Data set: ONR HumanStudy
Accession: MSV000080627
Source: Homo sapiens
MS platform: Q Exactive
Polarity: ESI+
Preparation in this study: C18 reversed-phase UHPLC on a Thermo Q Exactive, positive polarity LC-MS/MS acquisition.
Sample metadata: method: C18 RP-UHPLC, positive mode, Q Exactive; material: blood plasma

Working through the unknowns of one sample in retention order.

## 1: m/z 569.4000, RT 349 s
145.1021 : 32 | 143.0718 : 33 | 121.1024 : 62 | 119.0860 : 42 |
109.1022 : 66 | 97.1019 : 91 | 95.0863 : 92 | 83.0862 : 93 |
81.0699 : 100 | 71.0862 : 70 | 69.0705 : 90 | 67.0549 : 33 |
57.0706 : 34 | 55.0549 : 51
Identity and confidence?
Small ions: 145.1021 C11H13+, 119.0860 C9H11+, 109.1022 C8H13+, 97.1019 C7H13+, 95.0863 C7H11+, 83.0862 C6H11+, 81.0699 C6H9+, 71.0862 C5H11+, 69.0705 C5H9+, 67.0549 C5H7+, 57.0706 C4H9+, 55.0549 C4H7+.

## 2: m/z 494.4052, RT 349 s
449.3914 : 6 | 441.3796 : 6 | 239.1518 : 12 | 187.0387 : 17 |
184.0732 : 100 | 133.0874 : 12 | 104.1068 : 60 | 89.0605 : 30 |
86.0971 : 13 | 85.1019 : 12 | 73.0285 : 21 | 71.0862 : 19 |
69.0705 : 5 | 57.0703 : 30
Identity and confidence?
Small ions: 104.1068 C5H14NO+, 89.0605 C4H9O2+, 86.0971 C5H12N+, 85.1019 C6H13+, 73.0285 C3H5O2+, 71.0862 C5H11+, 69.0705 C5H9+, 57.0703 C4H9+. Often a marker: 104.1068 (choline), 89.0605 (polyethylene glycol unit); isomers are possible.

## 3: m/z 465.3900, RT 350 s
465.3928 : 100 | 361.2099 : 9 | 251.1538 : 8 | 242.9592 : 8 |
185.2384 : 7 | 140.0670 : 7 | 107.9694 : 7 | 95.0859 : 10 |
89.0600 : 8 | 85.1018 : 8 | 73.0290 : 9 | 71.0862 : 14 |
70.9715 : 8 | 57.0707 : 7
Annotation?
Composition C27H54NaO4+; not identified further. This ion alone may not settle the call.

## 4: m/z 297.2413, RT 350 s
279.2306 : 56 "C18H31O2+ (H2O lost)" | 257.2663 : 23 | 256.2628 : 100 | 135.1170 : 25 "C10H15+" |
123.1182 : 24 | 109.1011 : 47 "C8H13+" | 107.0866 : 21 | 97.1012 : 44 "C7H13+" |
95.0854 : 76 "C7H11+" | 83.0864 : 37 "C6H11+" | 81.0699 : 80 "C6H9+" | 69.0700 : 35 "C5H9+" |
67.0545 : 51 "C5H7+" | 55.0546 : 23 "C4H7+"
What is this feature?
Composition C18H33O3+; not identified further.

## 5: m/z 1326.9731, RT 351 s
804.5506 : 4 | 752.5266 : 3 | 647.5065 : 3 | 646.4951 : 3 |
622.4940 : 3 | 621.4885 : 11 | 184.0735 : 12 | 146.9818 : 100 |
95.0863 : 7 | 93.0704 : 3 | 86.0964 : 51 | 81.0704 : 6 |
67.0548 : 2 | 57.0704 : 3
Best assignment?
Small ions: 95.0863 C7H11+, 86.0964 C5H12N+, 81.0704 C6H9+.

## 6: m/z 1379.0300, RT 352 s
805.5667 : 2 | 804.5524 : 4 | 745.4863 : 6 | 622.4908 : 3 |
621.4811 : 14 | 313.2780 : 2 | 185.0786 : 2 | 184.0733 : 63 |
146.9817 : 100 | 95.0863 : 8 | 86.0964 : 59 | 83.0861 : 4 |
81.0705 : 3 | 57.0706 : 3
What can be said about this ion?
Small ions: 95.0863 C7H11+, 86.0964 C5H12N+.

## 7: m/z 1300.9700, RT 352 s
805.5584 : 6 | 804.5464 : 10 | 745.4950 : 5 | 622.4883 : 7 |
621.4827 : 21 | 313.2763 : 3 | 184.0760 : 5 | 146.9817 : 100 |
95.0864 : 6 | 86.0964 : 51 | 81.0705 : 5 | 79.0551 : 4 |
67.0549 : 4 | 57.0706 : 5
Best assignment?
Small ions: 95.0864 C7H11+, 86.0964 C5H12N+.

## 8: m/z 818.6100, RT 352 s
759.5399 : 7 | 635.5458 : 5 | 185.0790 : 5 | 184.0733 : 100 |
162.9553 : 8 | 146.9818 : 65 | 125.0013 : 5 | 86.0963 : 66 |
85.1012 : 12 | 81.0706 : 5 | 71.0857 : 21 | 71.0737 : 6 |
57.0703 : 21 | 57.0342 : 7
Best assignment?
Small ions: 86.0963 C5H12N+, 85.1012 C6H13+, 81.0706 C6H9+, 71.0857 C5H11+, 57.0703 C4H9+, 57.0342 C3H5O+.

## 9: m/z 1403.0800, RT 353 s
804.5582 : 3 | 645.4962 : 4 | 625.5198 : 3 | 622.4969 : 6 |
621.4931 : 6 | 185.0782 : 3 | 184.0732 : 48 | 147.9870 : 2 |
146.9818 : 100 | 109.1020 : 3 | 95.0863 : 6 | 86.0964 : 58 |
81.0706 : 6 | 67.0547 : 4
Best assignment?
Small ions: 95.0863 C7H11+, 86.0964 C5H12N+, 81.0706 C6H9+.

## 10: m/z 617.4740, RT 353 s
617.4744 : 100 "precursor" | 340.2529 : 7 | 339.2500 : 64 "C18H36NaO4+" | 339.1934 : 2 |
338.2381 : 11 | 337.2340 : 51 "C18H34NaO4+" | 337.1959 : 2 | 337.1768 : 2 |
335.2187 : 3 "C18H32NaO4+" | 73.0287 : 3 "C3H5O2+"
Identity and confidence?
Best ion formula, uncertain: C36H66NaO6+.

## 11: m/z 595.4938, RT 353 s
279.2317 : 45 "C18H31O2+" | 139.1119 : 46 "C9H15O+" | 123.1167 : 36 "C9H15+" | 121.1012 : 48 "C9H13+" |
109.1012 : 46 "C8H13+" | 97.1011 : 62 "C7H13+" | 95.0855 : 100 "C7H11+" | 93.0698 : 38 "C7H9+" |
83.0855 : 70 "C6H11+" | 81.0699 : 86 "C6H9+" | 71.0858 : 28 "C5H11+" | 69.0701 : 56 "C5H9+" |
67.0545 : 50 "C5H7+" | 57.0703 : 33 "C4H9+"
Best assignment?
C36H67O6+; most likely C36H66O6 as [M+H]+. No structure assigned. This scan alone may not settle the call.

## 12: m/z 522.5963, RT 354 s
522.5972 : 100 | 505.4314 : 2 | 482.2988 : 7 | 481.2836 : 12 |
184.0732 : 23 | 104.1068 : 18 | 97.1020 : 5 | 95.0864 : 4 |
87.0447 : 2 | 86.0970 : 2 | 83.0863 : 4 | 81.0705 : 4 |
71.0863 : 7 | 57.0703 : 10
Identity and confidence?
Small ions: 104.1068 C5H14NO+, 97.1020 C7H13+, 95.0864 C7H11+, 87.0447 C4H7O2+, 86.0970 C5H12N+, 83.0863 C6H11+, 81.0705 C6H9+, 71.0863 C5H11+, 57.0703 C4H9+. Often a marker: 104.1068 (choline); isomers are possible.

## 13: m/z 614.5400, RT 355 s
561.4890 : 38 "C36H65O4+ (2 H2O + NH3 lost)" | 299.2571 : 61 "C18H35O3+" | 281.2472 : 53 "C18H33O2+" | 263.2360 : 56 "C18H31O+" |
245.2256 : 50 "C18H29+" | 111.1168 : 53 "C8H15+" | 109.1011 : 47 "C8H13+" | 97.1011 : 100 "C7H13+" |
95.0854 : 75 "C7H11+" | 89.0595 : 39 | 83.0855 : 80 "C6H11+" | 81.0699 : 63 "C6H9+" |
69.0701 : 76 "C5H9+" | 57.0702 : 43 "C4H9+"
What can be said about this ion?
Best ion formula, uncertain: C36H72NO6+.

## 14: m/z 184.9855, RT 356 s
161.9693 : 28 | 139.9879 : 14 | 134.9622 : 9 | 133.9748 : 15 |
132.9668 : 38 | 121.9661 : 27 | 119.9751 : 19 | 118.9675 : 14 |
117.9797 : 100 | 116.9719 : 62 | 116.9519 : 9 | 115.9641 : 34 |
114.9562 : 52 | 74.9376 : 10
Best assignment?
Reads as inorganic or metal-containing ion.

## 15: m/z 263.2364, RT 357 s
263.2370 : 100 "precursor" | 245.2256 : 47 "C18H29+ (H2O lost)" | 163.1489 : 10 "C12H19+" | 147.1183 : 11 |
135.1182 : 20 | 133.1026 : 21 | 123.1180 : 18 | 121.1023 : 11 |
119.0864 : 10 "C9H11+" | 109.1022 : 26 "C8H13+" | 95.0853 : 52 "C7H11+" | 93.0705 : 21 "C7H9+" |
81.0699 : 49 "C6H9+" | 67.0551 : 23 "C5H7+"
What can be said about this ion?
Composition C18H31O+; not identified further.
